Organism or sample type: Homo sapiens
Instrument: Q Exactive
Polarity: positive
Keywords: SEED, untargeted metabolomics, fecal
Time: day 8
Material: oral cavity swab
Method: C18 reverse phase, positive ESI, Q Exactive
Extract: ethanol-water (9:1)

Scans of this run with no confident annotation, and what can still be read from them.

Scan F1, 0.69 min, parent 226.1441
25-100%:
156.1020 [C8H14NO2+]; 226.1440 [C12H20NO3+ precursor]
0-25%:
138.0914 [C8H12NO+]; 71.0495 [C4H7O+]; 208.1332 [C12H18NO2+]; 191.0339; 181.0494; 167.0702 [C9H11O3+]; 112.0759 [C6H10NO+]; 95.0493 [C6H7O+]
Annotation: Ion C12H20NO3+, likely [M+H]+ of C12H19NO3; structure open. Estimated probability 0.83.

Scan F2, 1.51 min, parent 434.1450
25-100%:
303.0856 [C16H15O6+]; 151.0390 [C8H7O3+]; 193.0496 [C10H9O4+]; 132.0655 [C5H10NO3+]; 223.0938; 123.0440 [C7H7O2+]; 235.0582; 165.0547 [C9H9O3+]
0-25%:
139.0389 [C7H7O3+]; 304.0902
Annotation: Tentative composition C21H24NO9+. Estimated probability 0.81.

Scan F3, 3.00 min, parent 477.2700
25-100%:
163.0753 [C10H11O2+]; 59.0496 [C3H7O+]; 227.1278 [C12H19O4+]; 125.0961 [C8H13O+]; 217.1433 [C11H21O4+]; 245.1380 [C12H21O5+]; 443.2668; 107.0854 [C8H11+]; 133.1011 [C10H13+]; 163.1118 [C11H15O+]
Annotation: Tentative composition C23H41O10+. Another ion of the same compound would help confirm this. Estimated probability 0.55.

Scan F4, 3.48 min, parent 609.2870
25-100%:
125.0961 [C8H13O+]; 609.2859 [C29H46NaO12+ precursor]; 227.1276 [C12H19O4+]; 189.1122 [C9H17O4+]; 97.1012 [C7H13+]; 209.0782 [C9H14NaO4+]; 245.1371; 83.0857 [C6H11+]; 89.0598 [C4H9O2+]; 95.0855 [C7H11+]
Annotation: Ion C29H46NaO12+, likely [M+Na]+ of C29H46O12; structure open. Another ion of the same compound would help confirm this. Estimated probability 0.78.

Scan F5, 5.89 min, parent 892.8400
25-100%:
265.2520 [C18H33O+]; 311.2940 [C20H39O2+]; 95.0856 [C7H11+]; 247.2419 [C18H31+]; 135.1169 [C10H15+]; 81.0700 [C6H9+]; 97.1014 [C7H13+]; 283.2639 [C18H35O2+]; 149.1326 [C11H17+]
0-25%:
57.0704 [C4H9+]
Annotation: Tentative composition C56H110NO6+.

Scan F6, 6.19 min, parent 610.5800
25-100%:
264.2682 [C18H34N+]; 282.2780 [C18H36NO+]
0-25%:
265.2710; 252.2685 [C17H34N+]; 310.3081 [C20H40NO+]; 574.5573 [C38H72NO2+]; 309.3264; 95.0857 [C7H11+]; 281.2946; 565.5620
Annotation: Ion C38H76NO4+, likely [M+H]+ of C38H75NO4; structure open. Likely class: Sphingolipids. A better scan would help confirm this. Estimated probability 0.90.

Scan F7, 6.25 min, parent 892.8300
25-100%:
311.2930 [C20H39O2+]; 265.2521 [C18H33O+]; 247.2410 [C18H31+]; 121.1013 [C9H13+]; 97.1012 [C7H13+]; 135.1170 [C10H15+]; 81.0700 [C6H9+]; 69.0703 [C5H9+]; 283.2629 [C18H35O2+]; 71.0859 [C5H11+]
Annotation: Tentative composition C56H110NO6+.

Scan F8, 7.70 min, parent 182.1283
25-100%:
123.0917 [C7H11N2+]; 59.0609 [C2H7N2+]; 182.1282 [C9H16N3O+ precursor]; 116.9720; 113.9638; 139.9879; 118.9675; 164.0818; 111.0916 [C6H11N2+]; 97.0761 [C5H9N2+]
Annotation: Ion C9H16N3O+, likely [M+H]+ of C9H15N3O; structure open. Estimated probability 0.86.
Candidates for C9H15N3O [M+H]+, with the chance of each: 35% Azepexole, CCN1CCc2nc(N)oc2CC1; 3% CN1CCCC2=C1NCCNC2=O; 62% not listed

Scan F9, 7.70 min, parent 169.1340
25-100%:
109.0761 [C6H9N2+]; 59.0609 [C2H7N2+]; 111.0918 [C6H11N2+]; 169.1331 [C9H17N2O+ precursor]
0-25%:
126.1026; 127.1230 [C7H15N2+]; 128.1433; 69.0703 [C5H9+]; 86.0602 [C4H8NO+]; 127.0866 [C6H11N2O+]
Annotation: Ion C9H17N2O+, likely [M+H]+ of C9H16N2O; structure open. Estimated probability 0.81.
